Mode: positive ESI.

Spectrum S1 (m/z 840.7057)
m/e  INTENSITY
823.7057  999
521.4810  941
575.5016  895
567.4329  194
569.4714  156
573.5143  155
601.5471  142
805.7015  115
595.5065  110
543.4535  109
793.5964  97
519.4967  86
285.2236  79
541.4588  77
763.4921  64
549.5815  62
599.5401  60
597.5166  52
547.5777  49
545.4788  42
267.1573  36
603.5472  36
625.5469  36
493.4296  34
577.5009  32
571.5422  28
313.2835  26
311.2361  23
Ion formula probably C53H94NO6+. Likely class: Glycerolipids. Observed at 26.0 min.
Assigned peaks: 541.4588: C36H61O3+; 545.4788: C32H65O6+; 575.5016: C37H67O4+; 595.5065: C40H67O3+; 599.5401: C40H71O3+; 823.7057: C53H93NO5+•

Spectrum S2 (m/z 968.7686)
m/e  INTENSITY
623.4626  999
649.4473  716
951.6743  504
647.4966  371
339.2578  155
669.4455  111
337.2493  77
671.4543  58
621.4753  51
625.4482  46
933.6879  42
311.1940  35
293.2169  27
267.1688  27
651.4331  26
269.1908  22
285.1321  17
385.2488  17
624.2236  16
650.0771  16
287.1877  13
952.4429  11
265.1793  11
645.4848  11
Ion formula C63H102NO6+; adduct and structure open. Observed at 26.2 min.

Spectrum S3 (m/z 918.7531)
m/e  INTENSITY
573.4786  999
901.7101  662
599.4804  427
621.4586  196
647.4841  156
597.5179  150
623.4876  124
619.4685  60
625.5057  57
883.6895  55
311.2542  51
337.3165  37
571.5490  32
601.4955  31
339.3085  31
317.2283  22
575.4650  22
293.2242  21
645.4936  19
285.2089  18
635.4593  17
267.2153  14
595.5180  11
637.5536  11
Ion formula probably C59H100NO6+. Observed at 26.2 min.

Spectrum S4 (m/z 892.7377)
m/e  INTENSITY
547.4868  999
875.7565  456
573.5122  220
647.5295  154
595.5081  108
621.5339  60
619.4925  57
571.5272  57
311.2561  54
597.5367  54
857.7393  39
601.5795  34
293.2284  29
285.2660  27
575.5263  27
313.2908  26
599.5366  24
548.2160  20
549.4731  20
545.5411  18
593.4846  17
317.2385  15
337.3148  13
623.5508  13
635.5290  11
Ion formula C57H98NO6+; adduct and structure open. Likely class: Glycerolipids. This scan alone may not settle the call. Observed at 26.2 min.
Assigned peaks: 547.4868: C39H63O+; 571.5272: C35H71O5+; 573.5122: C37H67NO3+•; 595.5081: C40H67O3+; 597.5367: C44H69+; 619.4925: C38H67O6+; 647.5295: C43H69NO3+•

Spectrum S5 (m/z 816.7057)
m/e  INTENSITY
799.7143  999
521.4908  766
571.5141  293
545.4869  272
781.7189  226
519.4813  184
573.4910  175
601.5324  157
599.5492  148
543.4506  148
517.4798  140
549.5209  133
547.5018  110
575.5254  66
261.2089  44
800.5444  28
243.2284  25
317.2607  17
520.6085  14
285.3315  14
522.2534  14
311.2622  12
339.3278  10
Ion formula C51H94NO6+; adduct and structure open. Observed at 26.1 min.

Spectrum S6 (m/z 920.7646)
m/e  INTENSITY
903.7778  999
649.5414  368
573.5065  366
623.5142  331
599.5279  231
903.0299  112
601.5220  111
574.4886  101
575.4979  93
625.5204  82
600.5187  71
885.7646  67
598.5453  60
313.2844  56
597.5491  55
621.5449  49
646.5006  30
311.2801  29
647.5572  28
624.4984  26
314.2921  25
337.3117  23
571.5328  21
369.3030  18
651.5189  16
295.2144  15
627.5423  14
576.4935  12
Ion formula probably C59H102NO6+. This scan alone may not settle the call. Observed at 26.5 min.
Assigned peaks: 573.5065: C34H69O6+; 599.5279: C39H69NO3+•; 600.5187: C35H70NO6+; 601.5220: C42H67NO+•; 621.5449: C39H73O5+; 623.5142: C37H69NO6+•; 649.5414: C40H73O6+

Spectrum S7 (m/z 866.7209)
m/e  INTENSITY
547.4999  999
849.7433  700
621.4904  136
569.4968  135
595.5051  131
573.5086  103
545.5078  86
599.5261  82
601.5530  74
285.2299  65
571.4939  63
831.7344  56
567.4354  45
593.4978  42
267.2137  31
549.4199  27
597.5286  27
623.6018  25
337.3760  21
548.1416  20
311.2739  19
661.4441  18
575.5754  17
Ion formula C55H96NO6+; adduct and structure open. Observed at 26.0 min.

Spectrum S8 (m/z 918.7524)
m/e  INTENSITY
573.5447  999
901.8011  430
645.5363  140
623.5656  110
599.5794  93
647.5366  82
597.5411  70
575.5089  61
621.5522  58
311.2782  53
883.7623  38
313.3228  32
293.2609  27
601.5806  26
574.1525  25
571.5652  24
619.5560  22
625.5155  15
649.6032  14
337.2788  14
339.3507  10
Ion formula probably C59H100NO6+. Observed at 26.4 min.
Assigned peaks: 573.5447: C35H73O5+; 597.5411: C44H69+; 623.5656: C42H73NO2+•; 647.5366: C44H71O3+

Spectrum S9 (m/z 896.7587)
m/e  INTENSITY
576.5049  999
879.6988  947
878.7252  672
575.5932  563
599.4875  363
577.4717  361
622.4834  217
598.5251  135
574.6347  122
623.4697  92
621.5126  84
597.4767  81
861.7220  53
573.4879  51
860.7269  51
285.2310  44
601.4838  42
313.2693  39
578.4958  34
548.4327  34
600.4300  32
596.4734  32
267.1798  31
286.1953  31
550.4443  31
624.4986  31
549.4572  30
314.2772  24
Ion formula C57H100NO6+; adduct and structure open. The selected precursor is its M+2 isotope peak. Observed at 26.6 min.

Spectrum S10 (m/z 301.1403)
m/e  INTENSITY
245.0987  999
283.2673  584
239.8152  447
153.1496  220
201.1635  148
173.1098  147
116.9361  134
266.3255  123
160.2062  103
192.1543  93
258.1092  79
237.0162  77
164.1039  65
Ion formula probably C16H22NaO4+. This scan alone may not settle the call. Observed at 26.2 min.

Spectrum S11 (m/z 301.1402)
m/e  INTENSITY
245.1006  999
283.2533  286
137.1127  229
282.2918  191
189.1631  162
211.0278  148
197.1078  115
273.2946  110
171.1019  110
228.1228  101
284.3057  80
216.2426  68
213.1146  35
Ion formula probably C16H22NaO4+. This scan alone may not settle the call. Observed at 26.1 min.

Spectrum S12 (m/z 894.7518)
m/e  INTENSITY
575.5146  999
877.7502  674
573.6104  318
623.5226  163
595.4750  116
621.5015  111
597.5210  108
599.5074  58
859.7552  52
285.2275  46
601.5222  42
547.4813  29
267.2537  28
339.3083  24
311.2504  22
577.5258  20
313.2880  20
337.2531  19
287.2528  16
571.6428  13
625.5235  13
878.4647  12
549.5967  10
Ion formula C57H100NO6+; adduct and structure open. Observed at 26.5 min.

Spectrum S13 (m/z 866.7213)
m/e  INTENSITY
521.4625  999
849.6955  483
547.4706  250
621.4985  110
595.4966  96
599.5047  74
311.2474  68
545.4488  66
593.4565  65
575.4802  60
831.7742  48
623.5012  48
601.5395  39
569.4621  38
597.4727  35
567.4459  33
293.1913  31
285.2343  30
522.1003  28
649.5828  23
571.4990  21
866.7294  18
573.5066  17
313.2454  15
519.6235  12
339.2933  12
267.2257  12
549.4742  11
Ion formula C55H96NO6+; adduct and structure open. Observed at 26.1 min.

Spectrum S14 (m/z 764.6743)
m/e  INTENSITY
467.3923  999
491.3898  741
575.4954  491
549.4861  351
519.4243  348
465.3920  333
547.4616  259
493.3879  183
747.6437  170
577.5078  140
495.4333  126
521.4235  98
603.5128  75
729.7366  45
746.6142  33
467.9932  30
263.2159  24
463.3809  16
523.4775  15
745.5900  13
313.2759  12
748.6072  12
Ion formula C47H90NO6+; adduct and structure open. Observed at 26.0 min.

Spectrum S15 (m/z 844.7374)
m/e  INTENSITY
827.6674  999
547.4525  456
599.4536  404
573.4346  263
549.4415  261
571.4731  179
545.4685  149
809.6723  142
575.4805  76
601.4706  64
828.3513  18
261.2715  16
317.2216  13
Ion formula probably C53H98NO6+. This scan alone may not settle the call. Much of the strong signal is not assigned to this ion. Observed at 26.7 min.

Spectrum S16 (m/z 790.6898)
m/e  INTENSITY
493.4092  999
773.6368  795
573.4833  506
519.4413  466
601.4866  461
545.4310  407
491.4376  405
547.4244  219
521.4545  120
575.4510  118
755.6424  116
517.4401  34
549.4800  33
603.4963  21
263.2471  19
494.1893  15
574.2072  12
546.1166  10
Ion formula C49H92NO6+; adduct and structure open. This scan alone may not settle the call. Observed at 25.9 min.

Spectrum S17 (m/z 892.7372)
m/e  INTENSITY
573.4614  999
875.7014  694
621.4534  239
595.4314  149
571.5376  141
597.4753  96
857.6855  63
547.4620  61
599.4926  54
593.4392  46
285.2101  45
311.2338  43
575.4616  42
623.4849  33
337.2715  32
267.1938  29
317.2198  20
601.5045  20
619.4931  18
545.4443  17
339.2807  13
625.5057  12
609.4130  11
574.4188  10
Ion formula probably C57H98NO6+. Observed at 26.1 min.

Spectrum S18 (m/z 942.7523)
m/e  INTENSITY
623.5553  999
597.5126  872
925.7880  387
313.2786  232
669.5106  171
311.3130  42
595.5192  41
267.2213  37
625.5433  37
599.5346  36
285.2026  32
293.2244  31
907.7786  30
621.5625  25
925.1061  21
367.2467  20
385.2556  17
Ion formula probably C61H100NO6+. This scan alone may not settle the call. Observed at 26.3 min.
Assigned peaks: 597.5126: C39H67NO3+•; 623.5553: C46H71+

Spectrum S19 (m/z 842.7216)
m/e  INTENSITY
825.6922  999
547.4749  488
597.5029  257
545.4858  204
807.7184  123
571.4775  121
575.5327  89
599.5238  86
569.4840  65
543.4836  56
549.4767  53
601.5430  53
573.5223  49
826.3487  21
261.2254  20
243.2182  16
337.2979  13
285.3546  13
Ion formula C53H96NO6+; adduct and structure open. This scan alone may not settle the call. Observed at 26.2 min.

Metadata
Species: Homo sapiens
Preparation in this study: Modified Folch chloroform/methanol extraction of 25 µL plasma; reversed-phase CSH C18 LC with positive ESI on an LTQ Orbitrap Velos; Agilent 6560 IM-QTOF also used.
Material: plasma
Method: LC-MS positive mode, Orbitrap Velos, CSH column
Extract: modified Folch chloroform/methanol
Study: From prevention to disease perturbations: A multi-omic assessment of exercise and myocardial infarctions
